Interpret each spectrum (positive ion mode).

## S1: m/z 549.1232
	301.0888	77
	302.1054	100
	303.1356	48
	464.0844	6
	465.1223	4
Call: Ion formula probably C25H25O14+. A better scan would help confirm this. It comes off at 51.8 min. CE 35.

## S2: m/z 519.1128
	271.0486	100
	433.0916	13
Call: Ion formula probably C24H23O13+. A better scan would help confirm this. Much of the strong signal is not assigned to this ion. It comes off at 51.8 min. CE 35.

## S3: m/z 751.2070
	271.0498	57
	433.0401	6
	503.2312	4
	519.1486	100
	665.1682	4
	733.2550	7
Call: Candidate ion formulas, none certain: C28H40N4O18P+ (score 0.11, explains 89%). It comes off at 51.8 min. CE 35.

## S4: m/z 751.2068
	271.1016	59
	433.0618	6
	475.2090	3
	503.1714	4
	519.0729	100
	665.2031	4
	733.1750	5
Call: Candidate ion formulas, none certain: C28H40N4O18P+ (score 0.09, explains 97%). It comes off at 51.9 min. CE 35.

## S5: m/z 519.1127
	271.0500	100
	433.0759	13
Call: Ion formula probably C24H23O13+. A better scan would help confirm this. Much of the strong signal is not assigned to this ion. It comes off at 51.9 min. CE 35.

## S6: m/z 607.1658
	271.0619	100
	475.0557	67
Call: Ion formula probably C28H31O15+. A better scan would help confirm this. It comes off at 51.9 min. CE 35.

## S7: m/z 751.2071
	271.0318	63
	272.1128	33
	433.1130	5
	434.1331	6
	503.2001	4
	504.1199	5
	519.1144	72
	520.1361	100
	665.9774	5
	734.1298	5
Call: Candidate ion formulas, none certain: C28H40N4O18P+ (score 0.15, explains 87%). It comes off at 51.9 min. CE 35.

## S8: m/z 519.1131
	271.0822	100 (C12H15O7+)
	433.0313	15
Call: Ion formula probably C24H23O13+. A better scan would help confirm this. Confidence 0.77. It comes off at 51.9 min. CE 35.
Candidates, with the chance of each: 10% Malonylgenistin, O=C(O)CC(=O)OCC1OC(Oc2cc(O)c3c(=O)c(-c4ccc(O)cc4)coc3c2)C(O)C(O)C1O as [M+H]+; 7% Pelargonidin 3-O-(6-O-malonyl-glucoside), O=C(O)CC(=O)OCC1OC(Oc2cc3c(O)cc(O)cc3[o+]c2-c2ccc(O)cc2)C(O)C(O)C1O as [M]+; 6% O=C(O)CC(=O)OCC1OC(Oc2cc(O)c3c(=O)cc(-c4ccc(O)cc4)oc3c2)C(O)C(O)C1O as [M+H]+; 77% something else

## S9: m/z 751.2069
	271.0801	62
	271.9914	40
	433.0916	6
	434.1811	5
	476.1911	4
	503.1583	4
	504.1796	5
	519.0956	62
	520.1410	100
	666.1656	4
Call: Candidate ion formulas, none certain: C28H40N4O18P+ (score 0.19, explains 95%). It comes off at 51.9 min. CE 35.

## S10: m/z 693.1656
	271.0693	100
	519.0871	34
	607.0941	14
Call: Candidate ion formulas, none certain: C30H30N4NaO14+ (score 0.08, explains 95%). It comes off at 52.0 min. CE 35.

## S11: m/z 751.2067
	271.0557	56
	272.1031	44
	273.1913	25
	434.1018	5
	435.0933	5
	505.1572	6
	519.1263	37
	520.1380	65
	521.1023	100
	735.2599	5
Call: Candidate ion formulas, none certain: C28H40N4O18P+ (score 0.10, explains 97%). It comes off at 52.0 min. CE 35.

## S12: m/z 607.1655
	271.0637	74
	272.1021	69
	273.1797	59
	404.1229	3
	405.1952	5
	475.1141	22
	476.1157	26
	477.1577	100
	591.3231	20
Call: Candidate ion formulas, none certain: C20H37N2O15P2+ (score 0.18, explains 80%). It comes off at 52.0 min. CE 35.

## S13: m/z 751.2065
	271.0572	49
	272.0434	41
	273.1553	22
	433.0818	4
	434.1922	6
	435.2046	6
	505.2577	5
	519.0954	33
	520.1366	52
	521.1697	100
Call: Candidate ion formulas, none certain: C28H40N4O18P+ (score 0.12, explains 92%). It comes off at 52.1 min. CE 35.

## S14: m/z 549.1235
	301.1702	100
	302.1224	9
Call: Ion formula probably C25H25O14+. A better scan would help confirm this. Much of the strong signal is not assigned to this ion. It comes off at 52.1 min. CE 35.

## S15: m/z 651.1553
	271.0455	100 (C11H11O8+)
	433.0523	5
	519.0825	57
	565.0380	5
Call: Composition C29H31O17+; not identified further. A better scan would help confirm this. Confidence 0.98. It comes off at 52.1 min. CE 35.

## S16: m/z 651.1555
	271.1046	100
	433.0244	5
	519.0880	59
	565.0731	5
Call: Composition C29H31O17+; not identified further. A better scan would help confirm this. It comes off at 52.1 min. CE 35.

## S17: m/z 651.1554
	271.0550	100
	272.0742	77
	433.0479	3
	434.1746	4
	476.1686	5
	519.0790	33 (C23H19O14+ loss of C6H12O3)
	520.1159	75
	565.0663	4
	566.1190	8
Call: Composition C29H31O17+; not identified further. A better scan would help confirm this. Confidence 0.98. It comes off at 52.2 min. CE 35.

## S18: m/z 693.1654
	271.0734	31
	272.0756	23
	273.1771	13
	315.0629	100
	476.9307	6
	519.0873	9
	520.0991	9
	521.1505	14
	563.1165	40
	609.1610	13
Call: Candidate ion formulas, none certain: C25H34N4O17P+ (score 0.11, explains 89%). It comes off at 52.2 min. CE 35.

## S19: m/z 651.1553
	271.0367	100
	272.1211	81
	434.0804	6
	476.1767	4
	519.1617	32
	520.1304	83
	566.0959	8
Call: Composition C29H31O17+; not identified further. A better scan would help confirm this. It comes off at 52.2 min. CE 35.

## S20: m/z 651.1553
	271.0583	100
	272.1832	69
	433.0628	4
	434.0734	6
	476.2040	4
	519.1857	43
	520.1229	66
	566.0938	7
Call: Composition C29H31O17+; not identified further. A better scan would help confirm this. It comes off at 52.2 min. CE 35.

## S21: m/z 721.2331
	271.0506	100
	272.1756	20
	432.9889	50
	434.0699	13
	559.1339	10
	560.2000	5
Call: Candidate ion formulas, none certain: C28H42N4O16P+ (score 0.17, explains 100%). It comes off at 52.3 min. CE 35.

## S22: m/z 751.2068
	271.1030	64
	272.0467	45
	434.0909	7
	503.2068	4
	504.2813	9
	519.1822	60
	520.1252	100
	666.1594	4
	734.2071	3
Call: Candidate ion formulas, none certain: C28H40N4O18P+ (score 0.09, explains 98%). It comes off at 52.3 min. CE 35.

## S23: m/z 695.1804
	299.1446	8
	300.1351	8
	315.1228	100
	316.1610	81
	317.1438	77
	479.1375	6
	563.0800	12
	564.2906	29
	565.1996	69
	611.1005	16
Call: Candidate ion formulas, none certain: C25H36N4O17P+ (score 0.11, explains 85%). It comes off at 52.4 min. CE 35.

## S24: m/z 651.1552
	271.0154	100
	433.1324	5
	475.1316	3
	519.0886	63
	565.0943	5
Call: Composition C29H31O17+; not identified further. A better scan would help confirm this. It comes off at 52.5 min. CE 35.

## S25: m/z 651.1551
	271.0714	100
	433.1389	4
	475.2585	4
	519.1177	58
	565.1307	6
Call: Composition C29H31O17+; not identified further. A better scan would help confirm this. Much of the strong signal is not assigned to this ion. It comes off at 52.6 min. CE 35.

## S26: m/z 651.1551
	271.0745	100 (C19H11O2+)
	272.0611	77
	433.0209	3
	434.1071	6
	476.1323	4
	519.0681	35
	520.2238	84
	566.1204	6
Call: Composition C29H31O17+; not identified further. A better scan would help confirm this. Confidence 0.98. It comes off at 52.6 min. CE 35.

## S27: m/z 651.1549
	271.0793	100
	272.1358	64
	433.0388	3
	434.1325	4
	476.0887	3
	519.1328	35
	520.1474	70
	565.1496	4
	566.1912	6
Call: Composition C29H31O17+; not identified further. A better scan would help confirm this. It comes off at 52.6 min. CE 35.

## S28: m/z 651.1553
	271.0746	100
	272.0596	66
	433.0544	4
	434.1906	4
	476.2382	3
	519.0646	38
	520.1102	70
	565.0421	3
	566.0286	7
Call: Composition C29H31O17+; not identified further. A better scan would help confirm this. It comes off at 52.7 min. CE 35.

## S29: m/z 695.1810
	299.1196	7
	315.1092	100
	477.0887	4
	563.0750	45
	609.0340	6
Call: Candidate ion formulas, none certain: C25H36N4O17P+ (score 0.10, explains 90%). It comes off at 52.7 min. CE 35.

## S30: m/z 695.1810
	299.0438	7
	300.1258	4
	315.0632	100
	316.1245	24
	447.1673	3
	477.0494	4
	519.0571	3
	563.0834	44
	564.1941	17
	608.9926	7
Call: Candidate ion formulas, none certain: C25H36N4O17P+ (score 0.10, explains 85%). It comes off at 52.7 min. CE 35.

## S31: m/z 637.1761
	286.0265	8
	301.1084	100 (C17H17O5+)
	411.0585	5
	505.1031	53
	619.1663	8 (C29H31O15+ loss of H2O)
Call: Ion formula probably C29H33O16+. Confidence 0.63. It comes off at 52.7 min. CE 35.

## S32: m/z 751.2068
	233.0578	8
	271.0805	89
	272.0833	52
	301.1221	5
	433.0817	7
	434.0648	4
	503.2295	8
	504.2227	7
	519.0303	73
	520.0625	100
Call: Candidate ion formulas, none certain: C28H40N4O18P+ (score 0.08, explains 87%). It comes off at 52.8 min. CE 35.

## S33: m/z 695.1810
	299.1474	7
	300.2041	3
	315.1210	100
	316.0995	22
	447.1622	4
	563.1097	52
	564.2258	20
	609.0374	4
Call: Candidate ion formulas, none certain: C25H36N4O17P+ (score 0.12, explains 90%). It comes off at 52.8 min. CE 35.

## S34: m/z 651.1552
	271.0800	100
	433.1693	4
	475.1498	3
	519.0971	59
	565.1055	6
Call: Candidate ion formulas, none certain: C33H33O10P2+ (score 0.28, explains 96%). It comes off at 53.0 min. CE 35.

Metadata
Listed for the study as a whole: Petroselinum crispum, blank sample
MS platform: LTQ-FT (Thermo Fisher Scientific)
Sample metadata: cultivar: Paramount; organism: Petroselinum crispum; treatment: greenhouse grown, 15N labeled; tissue: shoot
Study: LC-MS analysis of parsley
Repository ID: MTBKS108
